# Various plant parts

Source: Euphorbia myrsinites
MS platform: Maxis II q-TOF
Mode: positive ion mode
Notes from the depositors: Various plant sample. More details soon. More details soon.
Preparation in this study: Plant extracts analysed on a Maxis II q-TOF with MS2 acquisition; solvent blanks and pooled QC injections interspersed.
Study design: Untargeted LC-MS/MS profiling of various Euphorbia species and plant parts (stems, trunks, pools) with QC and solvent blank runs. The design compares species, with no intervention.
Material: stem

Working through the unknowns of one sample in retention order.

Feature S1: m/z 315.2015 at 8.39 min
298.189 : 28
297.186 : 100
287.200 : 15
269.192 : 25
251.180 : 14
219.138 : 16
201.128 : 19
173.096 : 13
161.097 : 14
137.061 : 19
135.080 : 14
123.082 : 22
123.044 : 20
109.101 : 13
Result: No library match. No confident formula. By mass alone: 123.082 C8H11O+.

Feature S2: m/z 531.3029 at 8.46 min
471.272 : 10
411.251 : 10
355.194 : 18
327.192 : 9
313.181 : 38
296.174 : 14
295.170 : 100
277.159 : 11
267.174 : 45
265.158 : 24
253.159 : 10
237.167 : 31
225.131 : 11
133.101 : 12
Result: Best ion formula, uncertain: C30H43O8+.
Peak formulas, by exact mass: 471.272 C28H39O6+ (loss of C2H4O2); 411.251 C26H35O4+; 355.194 C22H27O4+; 327.192 C21H27O3+; 313.181 C20H25O3+; 295.170 C20H23O2+; 277.159 C20H21O+; 267.174 C19H23O+; 265.158 C19H21O+; 253.159 C18H21O+; 237.167 C11H25O5+; 225.131 C9H21O6+; 133.101 C10H13+

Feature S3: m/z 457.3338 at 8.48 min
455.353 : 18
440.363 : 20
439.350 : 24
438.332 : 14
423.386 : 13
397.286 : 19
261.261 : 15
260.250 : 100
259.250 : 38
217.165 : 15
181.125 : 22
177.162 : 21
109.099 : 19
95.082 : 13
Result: Best ion formula, uncertain: C29H45O4+. Another ion of the same compound would help confirm this. Some main peaks are unassigned, so the spectrum may be mixed.
